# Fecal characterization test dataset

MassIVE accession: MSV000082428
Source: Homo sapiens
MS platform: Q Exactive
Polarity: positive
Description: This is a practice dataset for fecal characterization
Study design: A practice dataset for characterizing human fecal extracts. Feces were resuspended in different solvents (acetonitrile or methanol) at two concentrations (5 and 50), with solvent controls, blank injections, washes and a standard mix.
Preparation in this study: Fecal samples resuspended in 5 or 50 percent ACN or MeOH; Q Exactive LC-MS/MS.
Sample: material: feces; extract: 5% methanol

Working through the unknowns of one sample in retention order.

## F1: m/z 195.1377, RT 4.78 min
mass_to_charge=195.1380 | rel_int=242 | label=C12H19O2+ precursor / mass_to_charge=167.1430 | rel_int=300 | label=C11H19O+ (loss of CO) / mass_to_charge=149.1325 | rel_int=400 | label=C11H17+ (loss of CH2O2) / mass_to_charge=135.1166 | rel_int=216 | label=C10H15+ (loss of C2H4O2) / mass_to_charge=135.0439 | rel_int=619 / mass_to_charge=131.9741 | rel_int=577 / mass_to_charge=130.9890 | rel_int=207 / mass_to_charge=125.0960 | rel_int=193 | label=C8H13O+ (loss of C4H6O) / mass_to_charge=113.9636 | rel_int=999 / mass_to_charge=111.0805 | rel_int=389 | label=C7H11O+ (loss of C5H8O) / mass_to_charge=109.1011 | rel_int=611 | label=C8H13+ (loss of C4H6O2) / mass_to_charge=107.0854 | rel_int=203 | label=C8H11+ (loss of C4H8O2) / mass_to_charge=95.0855 | rel_int=320 | label=C7H11+ (loss of C5H8O2) / mass_to_charge=93.0699 | rel_int=217 | label=C7H9+ (loss of C5H10O2) / mass_to_charge=72.9374 | rel_int=204 / mass_to_charge=71.9521 | rel_int=539 / mass_to_charge=58.0655 | rel_int=206 / mass_to_charge=57.0703 | rel_int=492 | label=C4H9+ (loss of C8H10O2)
Identity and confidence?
Ion C12H19O2+, likely [M+H]+ of C12H18O2; structure open.

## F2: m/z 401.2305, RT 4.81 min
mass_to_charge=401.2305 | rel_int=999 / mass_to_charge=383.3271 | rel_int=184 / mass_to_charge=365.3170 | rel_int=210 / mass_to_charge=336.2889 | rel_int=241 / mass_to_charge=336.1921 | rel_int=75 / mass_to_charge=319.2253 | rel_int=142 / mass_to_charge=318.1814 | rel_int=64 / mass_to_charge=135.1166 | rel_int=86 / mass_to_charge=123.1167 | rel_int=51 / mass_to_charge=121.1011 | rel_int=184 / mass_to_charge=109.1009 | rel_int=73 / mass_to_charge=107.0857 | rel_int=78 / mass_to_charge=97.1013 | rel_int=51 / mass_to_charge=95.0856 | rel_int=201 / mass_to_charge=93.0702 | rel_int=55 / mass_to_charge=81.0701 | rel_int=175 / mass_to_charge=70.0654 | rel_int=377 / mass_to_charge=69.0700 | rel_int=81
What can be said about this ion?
Low-mass fragments fit 135.1166 C10H15+, 123.1167 C9H15+, 121.1011 C9H13+, 109.1009 C8H13+, 107.0857 C8H11+, 97.1013 C7H13+, 95.0856 C7H11+, 93.0702 C7H9+, 81.0701 C6H9+, 70.0654 C4H8N+, 69.0700 C5H9+. Often a marker: 70.0654 (proline immonium); isomers are possible.

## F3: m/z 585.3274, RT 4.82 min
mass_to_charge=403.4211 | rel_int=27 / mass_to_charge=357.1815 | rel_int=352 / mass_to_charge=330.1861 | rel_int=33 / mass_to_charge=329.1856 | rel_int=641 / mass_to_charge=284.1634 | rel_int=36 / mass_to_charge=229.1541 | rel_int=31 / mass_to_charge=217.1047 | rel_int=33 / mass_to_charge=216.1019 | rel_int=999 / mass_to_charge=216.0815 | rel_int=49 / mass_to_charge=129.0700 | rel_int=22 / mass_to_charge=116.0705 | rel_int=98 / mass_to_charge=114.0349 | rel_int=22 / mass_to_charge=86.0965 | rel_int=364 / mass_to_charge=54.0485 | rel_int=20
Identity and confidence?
Low-mass fragments fit 116.0705 C5H10NO2+, 86.0965 C5H12N+. Often a marker: 86.0965 (leucine or isoleucine immonium); isomers are possible.

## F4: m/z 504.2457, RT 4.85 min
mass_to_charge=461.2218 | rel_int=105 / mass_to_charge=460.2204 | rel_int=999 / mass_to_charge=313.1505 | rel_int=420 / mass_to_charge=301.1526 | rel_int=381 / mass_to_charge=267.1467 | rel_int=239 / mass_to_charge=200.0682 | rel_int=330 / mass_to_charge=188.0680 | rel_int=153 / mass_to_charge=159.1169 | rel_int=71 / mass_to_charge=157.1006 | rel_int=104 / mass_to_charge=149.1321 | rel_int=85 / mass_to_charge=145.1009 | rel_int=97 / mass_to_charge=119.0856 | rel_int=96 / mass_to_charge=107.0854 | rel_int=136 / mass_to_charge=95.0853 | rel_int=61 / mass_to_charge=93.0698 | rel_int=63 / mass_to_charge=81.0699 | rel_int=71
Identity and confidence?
Low-mass fragments fit 159.1169 C12H15+, 157.1006 C12H13+, 149.1321 C11H17+, 145.1009 C11H13+, 119.0856 C9H11+, 107.0854 C8H11+, 95.0853 C7H11+, 93.0698 C7H9+, 81.0699 C6H9+.

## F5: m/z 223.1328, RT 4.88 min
mass_to_charge=223.1324 | rel_int=999 | label=C13H19O3+ precursor / mass_to_charge=163.1482 | rel_int=47 / mass_to_charge=162.0549 | rel_int=300 / mass_to_charge=131.0854 | rel_int=43 | label=C10H11+ (loss of C3H8O3) / mass_to_charge=121.1010 | rel_int=42 | label=C9H13+ (loss of C4H6O3) / mass_to_charge=121.0647 | rel_int=25 | label=C8H9O+ (loss of C5H10O2) / mass_to_charge=109.1009 | rel_int=51 | label=C8H13+ (loss of C5H6O3) / mass_to_charge=109.0648 | rel_int=61 | label=C7H9O+ (loss of C6H10O2) / mass_to_charge=107.0858 | rel_int=71 | label=C8H11+ (loss of C5H8O3) / mass_to_charge=107.0490 | rel_int=51 | label=C7H7O+ (loss of C6H12O2) / mass_to_charge=105.0696 | rel_int=44 | label=C8H9+ (loss of C5H10O3) / mass_to_charge=95.0855 | rel_int=183 | label=C7H11+ (loss of C6H8O3) / mass_to_charge=95.0491 | rel_int=82 | label=C6H7O+ (loss of C7H12O2) / mass_to_charge=93.0701 | rel_int=95 | label=C7H9+ (loss of C6H10O3) / mass_to_charge=81.0701 | rel_int=191 | label=C6H9+ (loss of C7H10O3) / mass_to_charge=81.0333 | rel_int=57 | label=C5H5O+ (loss of C8H14O2) / mass_to_charge=79.0542 | rel_int=49 | label=C6H7+ (loss of C7H12O3) / mass_to_charge=67.0545 | rel_int=82 | label=C5H7+ (loss of C8H12O3)
Annotation?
Ion C13H19O3+, likely [M+H]+ of C13H18O3; structure open.

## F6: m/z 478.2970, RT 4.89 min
mass_to_charge=478.2998 | rel_int=543 | label=C27H44NO4S+ precursor / mass_to_charge=369.2422 | rel_int=142 | label=C24H33O3+ (loss of C3H11NOS) / mass_to_charge=351.2333 | rel_int=272 / mass_to_charge=333.2209 | rel_int=53 | label=C24H29O+ (loss of C3H15NO3S) / mass_to_charge=297.1222 | rel_int=337 / mass_to_charge=279.1111 | rel_int=55 / mass_to_charge=243.1377 | rel_int=247 | label=C16H19O2+ / mass_to_charge=209.1326 | rel_int=51 | label=C16H17+ / mass_to_charge=197.1314 | rel_int=66 | label=C15H17+ / mass_to_charge=194.0805 | rel_int=76 | label=C10H12NO3+ / mass_to_charge=159.1170 | rel_int=52 | label=C12H15+ / mass_to_charge=133.1008 | rel_int=52 | label=C10H13+ / mass_to_charge=107.0857 | rel_int=133 | label=C8H11+ / mass_to_charge=95.0855 | rel_int=124 | label=C7H11+ / mass_to_charge=92.0527 | rel_int=257 | label=C3H10NS+ / mass_to_charge=85.0286 | rel_int=119 | label=C4H5O2+ / mass_to_charge=81.0699 | rel_int=64 | label=C6H9+ / mass_to_charge=75.0265 | rel_int=999 | label=C3H7S+
What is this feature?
Ion C27H44NO4S+, likely [M+H]+ of C27H43NO4S; structure open. Class: Steroids and steroid derivatives.
Ranked candidates for C27H43NO4S [M+H]+: CSCCNC(=O)CCC(C)C1CCC2C3C(=O)CC4CC(O)CCC4(C)C3CC(=O)C12C (in silico) 14%; other 86%

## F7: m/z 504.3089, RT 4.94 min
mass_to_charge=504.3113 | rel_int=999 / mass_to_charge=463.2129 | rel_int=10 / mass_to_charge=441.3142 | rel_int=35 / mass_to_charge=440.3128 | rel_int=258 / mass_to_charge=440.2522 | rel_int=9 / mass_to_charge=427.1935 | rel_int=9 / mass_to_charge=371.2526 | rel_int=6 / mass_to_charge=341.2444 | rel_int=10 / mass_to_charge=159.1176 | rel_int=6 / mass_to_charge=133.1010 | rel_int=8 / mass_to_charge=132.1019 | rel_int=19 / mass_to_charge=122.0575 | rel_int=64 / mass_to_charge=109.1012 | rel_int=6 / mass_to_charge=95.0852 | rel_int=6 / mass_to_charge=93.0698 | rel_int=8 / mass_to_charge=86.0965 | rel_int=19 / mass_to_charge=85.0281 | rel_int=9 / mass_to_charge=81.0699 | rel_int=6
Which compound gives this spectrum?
Low-mass fragments fit 132.1019 C6H14NO2+, 86.0965 C5H12N+. Ranked ion formulas (unconfirmed): C25H47NO7P+ 0.11.

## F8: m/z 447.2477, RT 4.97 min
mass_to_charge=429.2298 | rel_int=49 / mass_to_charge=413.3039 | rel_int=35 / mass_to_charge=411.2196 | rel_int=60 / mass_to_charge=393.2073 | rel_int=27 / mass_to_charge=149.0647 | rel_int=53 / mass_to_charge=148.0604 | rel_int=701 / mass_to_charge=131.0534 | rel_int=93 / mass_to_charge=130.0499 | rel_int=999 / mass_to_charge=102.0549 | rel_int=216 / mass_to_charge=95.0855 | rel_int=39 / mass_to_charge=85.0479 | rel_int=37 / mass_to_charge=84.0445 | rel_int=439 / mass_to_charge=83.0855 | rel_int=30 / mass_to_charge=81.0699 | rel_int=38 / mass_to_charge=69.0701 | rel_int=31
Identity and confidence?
Low-mass fragments fit 148.0604 C5H10NO4+, 130.0499 C5H8NO3+, 102.0549 C4H8NO2+, 84.0445 C4H6NO+. Often a marker: 84.0445 (glutamate or glutamine fragment); isomers are possible. Ranked ion formulas (unconfirmed): C24H35N2O6+ 0.15.

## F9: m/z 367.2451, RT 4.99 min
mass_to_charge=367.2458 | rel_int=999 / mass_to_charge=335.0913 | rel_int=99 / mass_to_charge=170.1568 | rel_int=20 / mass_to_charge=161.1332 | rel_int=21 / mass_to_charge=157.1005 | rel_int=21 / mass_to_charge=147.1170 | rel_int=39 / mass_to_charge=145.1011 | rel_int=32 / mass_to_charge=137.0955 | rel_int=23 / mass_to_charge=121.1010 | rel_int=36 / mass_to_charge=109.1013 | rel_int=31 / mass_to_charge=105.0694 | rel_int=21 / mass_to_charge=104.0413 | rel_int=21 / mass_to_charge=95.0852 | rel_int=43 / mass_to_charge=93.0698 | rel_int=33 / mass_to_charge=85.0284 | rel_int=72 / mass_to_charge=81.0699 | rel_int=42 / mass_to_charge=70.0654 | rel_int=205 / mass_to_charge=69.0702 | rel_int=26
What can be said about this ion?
Low-mass fragments fit 157.1005 C12H13+, 147.1170 C11H15+, 145.1011 C11H13+, 121.1010 C9H13+, 109.1013 C8H13+, 105.0694 C8H9+, 95.0852 C7H11+, 93.0698 C7H9+, 85.0284 C4H5O2+, 81.0699 C6H9+, 70.0654 C4H8N+, 69.0702 C5H9+. Often a marker: 70.0654 (proline immonium); isomers are possible.

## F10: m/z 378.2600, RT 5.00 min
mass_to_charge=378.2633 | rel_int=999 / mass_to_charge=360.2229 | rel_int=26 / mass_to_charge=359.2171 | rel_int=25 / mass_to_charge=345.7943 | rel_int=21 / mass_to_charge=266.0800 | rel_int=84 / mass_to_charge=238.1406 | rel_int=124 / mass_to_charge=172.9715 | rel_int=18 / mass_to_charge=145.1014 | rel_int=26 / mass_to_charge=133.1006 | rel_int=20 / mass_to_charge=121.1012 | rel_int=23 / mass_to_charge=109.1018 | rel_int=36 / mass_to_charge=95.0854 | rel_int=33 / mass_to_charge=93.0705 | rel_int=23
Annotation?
Low-mass fragments fit 145.1014 C11H13+, 133.1006 C10H13+, 121.1012 C9H13+, 95.0854 C7H11+.

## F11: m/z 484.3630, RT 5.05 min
mass_to_charge=443.2388 | rel_int=356 / mass_to_charge=431.3142 | rel_int=264 | label=C27H43O4+ (loss of 2 H2O + NH3) / mass_to_charge=414.3090 | rel_int=96 / mass_to_charge=413.3050 | rel_int=999 | label=C27H41O3+ (loss of H9NO3) / mass_to_charge=395.2946 | rel_int=68 | label=C27H39O2+ (loss of H11NO4) / mass_to_charge=227.1778 | rel_int=73 / mass_to_charge=213.1644 | rel_int=69 | label=C16H21+ / mass_to_charge=171.1167 | rel_int=65 | label=C13H15+ / mass_to_charge=159.1170 | rel_int=63 | label=C12H15+ / mass_to_charge=145.1008 | rel_int=76 | label=C11H13+ / mass_to_charge=133.1011 | rel_int=63 | label=C10H13+ / mass_to_charge=121.1012 | rel_int=65 | label=C9H13+ / mass_to_charge=119.0853 | rel_int=82 | label=C9H11+ / mass_to_charge=109.1008 | rel_int=68 | label=C8H13+ / mass_to_charge=107.0855 | rel_int=81 | label=C8H11+ / mass_to_charge=95.0854 | rel_int=183 | label=C7H11+ / mass_to_charge=93.0698 | rel_int=78 | label=C7H9+ / mass_to_charge=81.0699 | rel_int=82 | label=C6H9+
What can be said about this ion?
[M+NH4]+ of C27H46O6; probably CC(CCCC(CO)C(=O)O)C1CCC2C3C(O)CC4CC(O)CCC4(C)C3CC(O)C12C or a near isomer. Class: Steroids and steroid derivatives.
Ranked candidates for C27H46O6 [M+NH4]+: CC(CCCC(CO)C(=O)O)C1CCC2C3C(O)CC4CC(O)CCC4(C)C3CC(O)C12C 8%; CC(CCC(O)C(C)C(=O)O)C1CCC2C3C(O)CC4CC(O)CCC4(C)C3CC(O)C12C 7%; CC(CCCC(C)C1CCC2C3C(O)CC4CC(O)CC(O)C4(C)C3CC(O)C12C)C(=O)O 3%; other 82%

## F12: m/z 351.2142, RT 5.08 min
mass_to_charge=351.2136 | rel_int=999 | label=C18H32NaO5+ precursor / mass_to_charge=333.2029 | rel_int=68 | label=C18H30NaO4+ (loss of H2O) / mass_to_charge=237.1103 | rel_int=26 | label=C11H18NaO4+ (loss of C7H14O) / mass_to_charge=225.1091 | rel_int=27 | label=C10H18NaO4+ (loss of C8H14O) / mass_to_charge=221.1148 | rel_int=101 | label=C11H18NaO3+ (loss of C7H14O2) / mass_to_charge=195.0990 | rel_int=129 | label=C9H16NaO3+ (loss of C9H16O2) / mass_to_charge=135.1166 | rel_int=16 | label=C10H15+ / mass_to_charge=134.8910 | rel_int=13 / mass_to_charge=133.1011 | rel_int=16 | label=C10H13+ / mass_to_charge=125.0965 | rel_int=15 | label=C8H13O+ / mass_to_charge=113.0598 | rel_int=20 | label=C6H9O2+ / mass_to_charge=109.1008 | rel_int=16 | label=C8H13+ / mass_to_charge=95.0853 | rel_int=26 | label=C7H11+ / mass_to_charge=93.0694 | rel_int=19 | label=C7H9+ / mass_to_charge=91.9088 | rel_int=15 / mass_to_charge=81.0700 | rel_int=25 | label=C6H9+ / mass_to_charge=71.0494 | rel_int=14 | label=C4H7O+ / mass_to_charge=67.0543 | rel_int=16 | label=C5H7+
Which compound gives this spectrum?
Best ion formula, uncertain: C18H32NaO5+.

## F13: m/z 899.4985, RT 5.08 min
mass_to_charge=424.3658 | rel_int=167 / mass_to_charge=423.3615 | rel_int=999 | label=C30H47O+ / mass_to_charge=405.3538 | rel_int=280 / mass_to_charge=229.1946 | rel_int=155 | label=C17H25+ / mass_to_charge=217.1959 | rel_int=167 | label=C16H25+ / mass_to_charge=203.1786 | rel_int=341 | label=C15H23+ / mass_to_charge=201.1638 | rel_int=259 | label=C15H21+ / mass_to_charge=177.1635 | rel_int=215 | label=C13H21+ / mass_to_charge=175.1494 | rel_int=101 / mass_to_charge=163.0603 | rel_int=147 | label=C6H11O5+ / mass_to_charge=159.1169 | rel_int=166 | label=C12H15+ / mass_to_charge=147.1171 | rel_int=165 | label=C11H15+ / mass_to_charge=141.0181 | rel_int=692 | label=C6H5O4+ / mass_to_charge=135.1166 | rel_int=181 | label=C10H15+ / mass_to_charge=109.1012 | rel_int=261 | label=C8H13+ / mass_to_charge=95.0854 | rel_int=165 | label=C7H11+ / mass_to_charge=91.0388 | rel_int=162 | label=C3H7O3+ / mass_to_charge=85.0285 | rel_int=250 | label=C4H5O2+
Which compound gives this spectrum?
Ion C46H75O17+, likely [M+H]+ of C46H74O17; structure open.

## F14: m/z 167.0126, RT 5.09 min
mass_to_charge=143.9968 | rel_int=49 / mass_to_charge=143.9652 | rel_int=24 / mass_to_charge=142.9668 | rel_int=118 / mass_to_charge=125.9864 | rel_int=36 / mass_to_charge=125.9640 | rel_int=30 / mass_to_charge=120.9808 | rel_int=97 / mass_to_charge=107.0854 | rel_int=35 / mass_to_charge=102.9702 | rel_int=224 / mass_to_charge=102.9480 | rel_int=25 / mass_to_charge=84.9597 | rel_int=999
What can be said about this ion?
Reads as inorganic or metal-containing ion.

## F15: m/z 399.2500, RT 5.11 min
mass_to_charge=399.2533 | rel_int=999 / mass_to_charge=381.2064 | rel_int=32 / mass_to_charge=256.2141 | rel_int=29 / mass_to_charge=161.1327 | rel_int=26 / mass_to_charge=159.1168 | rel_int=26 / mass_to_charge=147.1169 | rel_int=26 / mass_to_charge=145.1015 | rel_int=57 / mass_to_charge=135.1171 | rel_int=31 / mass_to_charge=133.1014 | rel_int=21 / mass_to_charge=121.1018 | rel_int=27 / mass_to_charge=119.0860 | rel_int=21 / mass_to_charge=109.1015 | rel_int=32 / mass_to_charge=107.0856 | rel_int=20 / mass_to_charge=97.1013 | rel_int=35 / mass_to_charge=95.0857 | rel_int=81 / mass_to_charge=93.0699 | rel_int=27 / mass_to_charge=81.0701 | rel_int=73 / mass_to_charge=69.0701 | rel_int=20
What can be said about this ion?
Low-mass fragments fit 161.1327 C12H17+, 159.1168 C12H15+, 147.1169 C11H15+, 145.1015 C11H13+, 135.1171 C10H15+, 133.1014 C10H13+, 119.0860 C9H11+, 109.1015 C8H13+, 107.0856 C8H11+, 97.1013 C7H13+, 95.0857 C7H11+, 93.0699 C7H9+, 81.0701 C6H9+, 69.0701 C5H9+.

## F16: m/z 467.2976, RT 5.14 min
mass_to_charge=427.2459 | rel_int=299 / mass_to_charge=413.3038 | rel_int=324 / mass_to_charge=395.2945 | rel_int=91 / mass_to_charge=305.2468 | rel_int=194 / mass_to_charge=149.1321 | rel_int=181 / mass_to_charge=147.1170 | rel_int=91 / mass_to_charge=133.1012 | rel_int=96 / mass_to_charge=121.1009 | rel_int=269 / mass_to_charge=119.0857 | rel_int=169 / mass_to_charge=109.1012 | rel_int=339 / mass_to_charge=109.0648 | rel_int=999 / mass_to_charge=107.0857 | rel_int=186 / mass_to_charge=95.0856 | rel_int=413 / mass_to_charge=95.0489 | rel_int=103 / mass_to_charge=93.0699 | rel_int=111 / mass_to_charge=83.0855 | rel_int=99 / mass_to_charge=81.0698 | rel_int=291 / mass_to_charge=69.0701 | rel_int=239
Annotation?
Low-mass fragments fit 149.1321 C11H17+, 147.1170 C11H15+, 133.1012 C10H13+, 121.1009 C9H13+, 119.0857 C9H11+, 109.1012 C8H13+, 109.0648 C7H9O+, 107.0857 C8H11+, 95.0856 C7H11+, 95.0489 C6H7O+, 93.0699 C7H9+, 83.0855 C6H11+, 81.0698 C6H9+, 69.0701 C5H9+. Ranked ion formulas (unconfirmed): C30H43O2S+ 0.33; C24H44NaO7+ 0.17.

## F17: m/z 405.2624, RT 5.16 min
mass_to_charge=405.2649 | rel_int=999 | label=C24H37O5+ precursor / mass_to_charge=351.2307 | rel_int=340 | label=C24H31O2+ (loss of 3 H2O) / mass_to_charge=203.1793 | rel_int=256 | label=C15H23+ / mass_to_charge=201.1637 | rel_int=547 | label=C15H21+ / mass_to_charge=187.1482 | rel_int=307 | label=C14H19+ / mass_to_charge=173.1326 | rel_int=349 | label=C13H17+ / mass_to_charge=161.1324 | rel_int=257 | label=C12H17+ / mass_to_charge=159.1170 | rel_int=396 | label=C12H15+ / mass_to_charge=145.1012 | rel_int=319 | label=C11H13+ / mass_to_charge=135.1171 | rel_int=265 | label=C10H15+ / mass_to_charge=133.1011 | rel_int=507 | label=C10H13+ / mass_to_charge=123.1166 | rel_int=356 | label=C9H15+ / mass_to_charge=121.1009 | rel_int=364 | label=C9H13+ / mass_to_charge=119.0855 | rel_int=302 | label=C9H11+ / mass_to_charge=109.1012 | rel_int=821 | label=C8H13+ / mass_to_charge=107.0855 | rel_int=398 | label=C8H11+ / mass_to_charge=95.0855 | rel_int=783 | label=C7H11+ / mass_to_charge=81.0700 | rel_int=344 | label=C6H9+
What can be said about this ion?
The ion is C24H37O5+. A better scan would help confirm this.

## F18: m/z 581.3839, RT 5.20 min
mass_to_charge=208.0610 | rel_int=419 / mass_to_charge=203.1791 | rel_int=237 | label=C15H23+ / mass_to_charge=190.0499 | rel_int=345 / mass_to_charge=189.1639 | rel_int=289 | label=C14H21+ / mass_to_charge=187.1479 | rel_int=144 | label=C14H19+ / mass_to_charge=175.1485 | rel_int=248 | label=C13H19+ / mass_to_charge=173.1325 | rel_int=267 | label=C13H17+ / mass_to_charge=162.0550 | rel_int=999 / mass_to_charge=159.1170 | rel_int=232 | label=C12H15+ / mass_to_charge=147.1169 | rel_int=284 | label=C11H15+ / mass_to_charge=145.1011 | rel_int=141 | label=C11H13+ / mass_to_charge=133.1013 | rel_int=351 | label=C10H13+ / mass_to_charge=121.1010 | rel_int=357 | label=C9H13+ / mass_to_charge=119.0854 | rel_int=300 | label=C9H11+ / mass_to_charge=109.1013 | rel_int=480 | label=C8H13+ / mass_to_charge=107.0854 | rel_int=278 | label=C8H11+ / mass_to_charge=95.0856 | rel_int=277 | label=C7H11+ / mass_to_charge=81.0700 | rel_int=142 | label=C6H9+
What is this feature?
Best ion formula, uncertain: C36H53O6+. A better scan would help confirm this.

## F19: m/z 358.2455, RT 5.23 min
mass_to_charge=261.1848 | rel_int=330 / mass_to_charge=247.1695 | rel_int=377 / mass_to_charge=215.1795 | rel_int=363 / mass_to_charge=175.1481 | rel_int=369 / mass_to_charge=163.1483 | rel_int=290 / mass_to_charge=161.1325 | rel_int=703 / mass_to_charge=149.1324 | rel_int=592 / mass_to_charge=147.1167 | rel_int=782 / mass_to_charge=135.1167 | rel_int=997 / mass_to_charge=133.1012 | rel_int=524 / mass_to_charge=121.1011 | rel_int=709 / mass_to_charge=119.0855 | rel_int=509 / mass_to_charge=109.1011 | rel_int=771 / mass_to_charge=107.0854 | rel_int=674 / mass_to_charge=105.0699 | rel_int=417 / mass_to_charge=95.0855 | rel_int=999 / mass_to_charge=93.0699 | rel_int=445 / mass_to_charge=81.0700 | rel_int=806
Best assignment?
Low-mass fragments fit 163.1483 C12H19+, 161.1325 C12H17+, 149.1324 C11H17+, 147.1167 C11H15+, 135.1167 C10H15+, 133.1012 C10H13+, 121.1011 C9H13+, 119.0855 C9H11+, 109.1011 C8H13+, 107.0854 C8H11+, 105.0699 C8H9+, 95.0855 C7H11+, 93.0699 C7H9+, 81.0700 C6H9+.

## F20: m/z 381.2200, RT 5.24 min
mass_to_charge=381.2227 | rel_int=999 | label=C20H33N2O3S+ precursor / mass_to_charge=363.3026 | rel_int=47 / mass_to_charge=317.2066 | rel_int=36 / mass_to_charge=282.1136 | rel_int=36 / mass_to_charge=161.1326 | rel_int=36 | label=C12H17+ / mass_to_charge=159.1176 | rel_int=36 | label=C12H15+ / mass_to_charge=147.1164 | rel_int=39 | label=C11H15+ / mass_to_charge=133.1012 | rel_int=33 | label=C10H13+ / mass_to_charge=131.0851 | rel_int=37 | label=C10H11+ / mass_to_charge=121.1010 | rel_int=43 | label=C9H13+ / mass_to_charge=119.0855 | rel_int=26 | label=C9H11+ / mass_to_charge=112.9034 | rel_int=25 / mass_to_charge=109.1007 | rel_int=30 | label=C8H13+ / mass_to_charge=107.0852 | rel_int=45 | label=C8H11+ / mass_to_charge=95.0856 | rel_int=69 | label=C7H11+ / mass_to_charge=93.0698 | rel_int=30 | label=C7H9+ / mass_to_charge=81.0700 | rel_int=61 | label=C6H9+
Best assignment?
Best ion formula, uncertain: C20H33N2O3S+.

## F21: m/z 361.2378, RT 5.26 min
mass_to_charge=361.2407 | rel_int=771 | label=C22H33O4+ precursor / mass_to_charge=344.2563 | rel_int=185 / mass_to_charge=315.1609 | rel_int=164 / mass_to_charge=135.1167 | rel_int=225 | label=C10H15+ / mass_to_charge=133.1010 | rel_int=144 | label=C10H13+ / mass_to_charge=123.1163 | rel_int=218 | label=C9H15+ / mass_to_charge=121.1013 | rel_int=215 | label=C9H13+ / mass_to_charge=119.0853 | rel_int=151 | label=C9H11+ / mass_to_charge=109.1010 | rel_int=265 | label=C8H13+ / mass_to_charge=107.0855 | rel_int=188 | label=C8H11+ / mass_to_charge=95.0856 | rel_int=967 | label=C7H11+ / mass_to_charge=93.0699 | rel_int=201 | label=C7H9+ / mass_to_charge=91.0543 | rel_int=229 | label=C7H7+ / mass_to_charge=81.0700 | rel_int=999 | label=C6H9+ / mass_to_charge=79.0545 | rel_int=143 | label=C6H7+ / mass_to_charge=71.0859 | rel_int=149 | label=C5H11+ / mass_to_charge=69.0700 | rel_int=282 | label=C5H9+ / mass_to_charge=67.0546 | rel_int=460 | label=C5H7+
Identity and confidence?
Best ion formula, uncertain: C22H33O4+. This ion alone may not settle the call.

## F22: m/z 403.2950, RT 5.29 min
mass_to_charge=403.2954 | rel_int=999 | label=C24H39N2O3+ precursor / mass_to_charge=344.2586 | rel_int=228 | label=C22H34NO2+ (loss of C2H5NO) / mass_to_charge=273.1842 | rel_int=299 | label=C18H25O2+ (loss of C6H14N2O) / mass_to_charge=255.1742 | rel_int=139 | label=C18H23O+ (loss of C6H16N2O2) / mass_to_charge=245.1898 | rel_int=211 | label=C17H25O+ (loss of C7H14N2O2) / mass_to_charge=185.0961 | rel_int=118 | label=C13H13O+ / mass_to_charge=175.1118 | rel_int=142 | label=C12H15O+ / mass_to_charge=175.0750 | rel_int=308 | label=C11H11O2+ / mass_to_charge=163.0751 | rel_int=204 | label=C10H11O2+ / mass_to_charge=157.1007 | rel_int=113 | label=C12H13+ / mass_to_charge=151.0752 | rel_int=166 | label=C9H11O2+ / mass_to_charge=147.0805 | rel_int=260 | label=C10H11O+ / mass_to_charge=131.1177 | rel_int=311 | label=C6H15N2O+ / mass_to_charge=114.0914 | rel_int=650 | label=C6H12NO+ / mass_to_charge=95.0854 | rel_int=110 | label=C7H11+ / mass_to_charge=81.0701 | rel_int=273 | label=C6H9+ / mass_to_charge=72.0811 | rel_int=162 | label=C4H10N+ / mass_to_charge=67.0545 | rel_int=235 | label=C5H7+
Which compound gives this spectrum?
Best ion formula, uncertain: C24H39N2O3+.

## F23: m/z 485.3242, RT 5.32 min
mass_to_charge=485.3249 | rel_int=999 | label=C30H45O5+ precursor / mass_to_charge=380.6788 | rel_int=44 / mass_to_charge=191.1433 | rel_int=62 | label=C13H19O+ / mass_to_charge=187.1468 | rel_int=43 / mass_to_charge=183.1169 | rel_int=45 | label=C14H15+ / mass_to_charge=165.0894 | rel_int=48 / mass_to_charge=161.1324 | rel_int=65 | label=C12H17+ / mass_to_charge=159.1172 | rel_int=88 | label=C12H15+ / mass_to_charge=149.0958 | rel_int=66 | label=C10H13O+ / mass_to_charge=146.0591 | rel_int=42 / mass_to_charge=145.1010 | rel_int=54 | label=C11H13+ / mass_to_charge=135.1168 | rel_int=65 | label=C10H15+ / mass_to_charge=123.0796 | rel_int=44 | label=C8H11O+ / mass_to_charge=119.0855 | rel_int=58 | label=C9H11+ / mass_to_charge=109.1009 | rel_int=170 | label=C8H13+ / mass_to_charge=107.0855 | rel_int=72 | label=C8H11+ / mass_to_charge=95.0854 | rel_int=165 | label=C7H11+ / mass_to_charge=81.0698 | rel_int=68 | label=C6H9+
Annotation?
Best ion formula, uncertain: C30H45O5+.

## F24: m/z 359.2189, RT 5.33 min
mass_to_charge=359.2170 | rel_int=999 | label=C20H32NaO4+ precursor / mass_to_charge=341.2091 | rel_int=101 | label=C20H30NaO3+ (loss of H2O) / mass_to_charge=262.1882 | rel_int=107 / mass_to_charge=202.1670 | rel_int=81 / mass_to_charge=162.1358 | rel_int=70 / mass_to_charge=161.1324 | rel_int=95 | label=C12H17+ (loss of C8H15NaO4) / mass_to_charge=149.1328 | rel_int=75 | label=C11H17+ / mass_to_charge=147.1165 | rel_int=94 | label=C11H15+ / mass_to_charge=136.1201 | rel_int=80 / mass_to_charge=135.1166 | rel_int=114 | label=C10H15+ / mass_to_charge=133.1009 | rel_int=68 | label=C10H13+ / mass_to_charge=121.1011 | rel_int=115 | label=C9H13+ / mass_to_charge=119.0856 | rel_int=72 | label=C9H11+ / mass_to_charge=109.1012 | rel_int=126 | label=C8H13+ / mass_to_charge=107.0853 | rel_int=99 | label=C8H11+ / mass_to_charge=95.0854 | rel_int=146 | label=C7H11+ / mass_to_charge=81.0700 | rel_int=142 | label=C6H9+ / mass_to_charge=67.0546 | rel_int=70 | label=C5H7+
Annotation?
Best ion formula, uncertain: C20H32NaO4+. This ion alone may not settle the call.

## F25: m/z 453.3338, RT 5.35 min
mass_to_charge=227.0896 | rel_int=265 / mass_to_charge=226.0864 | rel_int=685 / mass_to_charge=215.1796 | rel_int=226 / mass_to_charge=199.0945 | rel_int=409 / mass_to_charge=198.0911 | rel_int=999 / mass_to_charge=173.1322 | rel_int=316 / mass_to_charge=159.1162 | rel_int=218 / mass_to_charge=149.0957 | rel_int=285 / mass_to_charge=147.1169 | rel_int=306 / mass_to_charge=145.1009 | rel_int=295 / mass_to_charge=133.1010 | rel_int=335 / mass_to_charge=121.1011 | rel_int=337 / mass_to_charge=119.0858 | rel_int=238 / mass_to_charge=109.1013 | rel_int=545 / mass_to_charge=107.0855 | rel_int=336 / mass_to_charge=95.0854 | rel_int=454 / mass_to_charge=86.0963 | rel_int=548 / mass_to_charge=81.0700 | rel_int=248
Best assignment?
Low-mass fragments fit 173.1322 C13H17+, 159.1162 C12H15+, 149.0957 C10H13O+, 147.1169 C11H15+, 145.1009 C11H13+, 133.1010 C10H13+, 121.1011 C9H13+, 119.0858 C9H11+, 109.1013 C8H13+, 107.0855 C8H11+, 95.0854 C7H11+, 86.0963 C5H12N+, 81.0700 C6H9+. Often a marker: 86.0963 (leucine or isoleucine immonium); isomers are possible.
